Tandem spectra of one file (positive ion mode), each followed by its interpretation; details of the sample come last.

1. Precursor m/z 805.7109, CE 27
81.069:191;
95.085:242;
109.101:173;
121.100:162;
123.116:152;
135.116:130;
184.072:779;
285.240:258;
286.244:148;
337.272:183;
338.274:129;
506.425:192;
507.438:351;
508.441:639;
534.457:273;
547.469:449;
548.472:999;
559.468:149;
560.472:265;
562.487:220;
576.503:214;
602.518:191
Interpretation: Low-mass fragments fit 135.116 C10H15+, 123.116 C9H15+, 121.100 C9H13+, 109.101 C8H13+, 95.085 C7H11+, 81.069 C6H9+. tR 14.2 min.

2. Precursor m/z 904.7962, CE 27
81.069:182 = C6H9+;
83.085:94 = C6H11+;
95.085:259 = C7H11+;
97.101:101 = C7H13+;
109.101:184 = C8H13+;
121.100:115 = C9H13+;
123.116:104 = C9H15+;
135.116:127 = C10H15+;
137.132:83 = C10H17+;
149.131:82 = C11H17+;
243.209:92 = C18H27+;
261.219:181 = C18H29O+;
265.251:111 = C18H33O+;
279.230:220 = C18H31O2+;
587.499:90 = C38H67O4+;
589.515:296 = C38H69O4+;
591.531:999 = C38H71O4+;
599.499:96;
603.536:116;
605.509:552 = C38H69O5+;
617.510:645 = C39H69O5+;
619.524:83 = C39H71O5+
Interpretation: Ion C56H106NO7+, likely [M+NH4]+ of C56H102O7; structure open. Class: Glycerolipids. tR 14.3 min.

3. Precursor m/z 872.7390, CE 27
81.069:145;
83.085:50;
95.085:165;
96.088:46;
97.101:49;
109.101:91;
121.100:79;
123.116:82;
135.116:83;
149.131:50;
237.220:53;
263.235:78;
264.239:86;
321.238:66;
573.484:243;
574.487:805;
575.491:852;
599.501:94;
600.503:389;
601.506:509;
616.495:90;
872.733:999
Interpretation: Low-mass fragments fit 149.131 C11H17+, 135.116 C10H15+, 123.116 C9H15+, 121.100 C9H13+, 109.101 C8H13+, 97.101 C7H13+, 95.085 C7H11+, 83.085 C6H11+, 81.069 C6H9+. The spectrum may be mixed. tR 14.3 min.

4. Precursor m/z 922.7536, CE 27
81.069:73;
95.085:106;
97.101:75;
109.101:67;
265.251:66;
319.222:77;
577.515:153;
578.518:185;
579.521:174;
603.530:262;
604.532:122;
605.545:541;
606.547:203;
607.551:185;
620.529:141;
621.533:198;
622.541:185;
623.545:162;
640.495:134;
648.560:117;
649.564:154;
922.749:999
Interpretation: Tentative composition C57H102NaO7+. What was isolated is the M+1 isotope of that ion. tR 14.3 min.

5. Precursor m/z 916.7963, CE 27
81.069:155 = C6H9+;
83.085:77 = C6H11+;
95.085:205 = C7H11+;
97.101:84 = C7H13+;
109.101:150 = C8H13+;
121.101:124 = C9H13+;
123.116:82 = C9H15+;
135.116:129 = C10H15+;
147.116:90 = C11H15+;
149.132:84 = C11H17+;
163.147:73 = C12H19+;
243.209:90 = C18H27+;
261.220:156 = C18H29O+;
265.251:153 = C18H33O+;
279.230:199 = C18H31O2+;
339.287:127 = C21H39O3+;
599.500:161 = C39H67O4+;
601.515:358 = C39H69O4+;
603.531:999 = C39H71O4+;
615.494:129 = C39H67O5+;
617.510:993 = C39H69O5+;
619.526:185 = C39H71O5+
Interpretation: Tentative composition C57H106NO7+. tR 14.3 min.

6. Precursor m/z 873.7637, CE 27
81.069:195 = C6H9+;
83.085:69 = C6H11+;
95.085:222 = C7H11+;
96.088:70;
109.101:104 = C8H13+;
121.100:104 = C9H13+;
123.116:85 = C9H15+;
135.116:106 = C10H15+;
149.132:76 = C11H17+;
263.236:73 = C18H31O+;
264.238:90;
573.480:185 = C32H65N2O6+;
574.487:541;
575.491:999;
576.494:764 = C36H66NO4+;
577.510:87 = C32H69N2O6+;
599.495:84 = C34H67N2O6+;
600.502:218;
601.506:477;
602.510:435 = C38H68NO4+;
603.522:125;
604.524:92 = C38H70NO4+
Interpretation: Ion formula C54H101N2O6+; adduct and structure open. Another ion of the same compound would help confirm this. tR 14.3 min.

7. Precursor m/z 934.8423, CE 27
80.049:999 = C5H6N+;
81.070:28;
83.085:37;
95.085:58 = C7H11+;
97.101:32;
109.101:46 = C8H13+;
111.116:26;
123.116:32;
163.147:21;
265.252:34;
295.298:32;
339.288:32;
577.515:93 = C37H69O4+;
601.514:53;
605.548:30;
617.549:49 = C40H73O4+;
619.523:91;
619.573:167;
633.544:37;
635.557:107 = C40H75O5+;
661.570:58 = C42H77O5+;
866.726:108
Interpretation: Tentative composition C58H112NO7+. Another ion of the same compound would help confirm this. The spectrum may be mixed. tR 14.7 min.

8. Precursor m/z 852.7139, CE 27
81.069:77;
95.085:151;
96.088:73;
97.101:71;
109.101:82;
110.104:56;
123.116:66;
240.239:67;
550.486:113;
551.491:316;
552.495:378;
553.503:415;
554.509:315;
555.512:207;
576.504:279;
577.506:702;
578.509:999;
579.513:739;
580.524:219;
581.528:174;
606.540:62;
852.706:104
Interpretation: Tentative composition C53H96NaO6+. What was isolated is the M+1 isotope of that ion. The spectrum may be mixed. tR 14.8 min.

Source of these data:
Organism: Helicoverpa armigera
Acquired on: Thermo Fusion Tribrid Orbitrap
Run details: method: positive mode; medium: artificial diet; material: whole larvae; treatment: artificial diet (control); time: late response (48 h); sample source: Late
Dataset: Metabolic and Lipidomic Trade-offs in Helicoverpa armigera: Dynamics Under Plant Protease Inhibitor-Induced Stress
